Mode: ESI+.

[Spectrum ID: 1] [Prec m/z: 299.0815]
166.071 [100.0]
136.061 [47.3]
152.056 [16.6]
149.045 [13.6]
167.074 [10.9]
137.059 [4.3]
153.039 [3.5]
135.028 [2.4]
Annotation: [M+H]+ of C11H14N4O4S; best candidate, uncertain: CSC1OC(Cn2cnc3c(=O)[nH]cnc32)C(O)C1O. This scan alone may not settle the call. Observed at 0.4 min.
Annotated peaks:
149.045 = C6H5N4O+
137.059 = C8H9O2+
136.061 = C4H10NO4+
Ranked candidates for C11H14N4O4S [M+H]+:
CSC1OC(Cn2cnc3c(=O)[nH]cnc32)C(O)C1O (0.51)
not listed (0.49)

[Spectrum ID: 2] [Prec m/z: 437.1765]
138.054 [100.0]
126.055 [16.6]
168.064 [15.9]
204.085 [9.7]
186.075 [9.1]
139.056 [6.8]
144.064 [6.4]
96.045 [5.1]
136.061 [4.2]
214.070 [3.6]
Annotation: [M+H]+ of C17H28N2O11; a weak lead is (NAG)(anMUR)-None, CC(=O)NC1C(OC2C3COC(O3)C(N)C2OC(C)C(=O)O)OC(CO)C(O)C1O or something close to it. Observed at 0.4 min.
Annotated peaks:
204.085 = C8H14NO5+
186.075 = C8H12NO4+
168.064 = C8H10NO3+
144.064 = C6H10NO3+
138.054 = C7H8NO2+
136.061 = C4H10NO4+
126.055 = C6H8NO2+
96.045 = C5H6NO+
Ranked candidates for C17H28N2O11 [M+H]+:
(NAG)(anMUR)-None, CC(=O)NC1C(OC2C3COC(O3)C(N)C2OC(C)C(=O)O)OC(CO)C(O)C1O (0.20)
not listed (0.80)

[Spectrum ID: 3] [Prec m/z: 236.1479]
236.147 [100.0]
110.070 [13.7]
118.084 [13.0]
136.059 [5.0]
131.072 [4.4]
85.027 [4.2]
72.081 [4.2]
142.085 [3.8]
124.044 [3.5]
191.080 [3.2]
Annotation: Fragments with one fitting formula: 118.084 C5H12NO2+, 72.081 C4H10N+. Observed at 0.3 min.

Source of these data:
Source given for the study: food metagenome
Mass spectrometer: maXis
Material: food
Method: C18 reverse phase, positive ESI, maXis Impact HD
Extract: ethanol-water
Data set: GFOP - Food - Plate1-26;28
Accession: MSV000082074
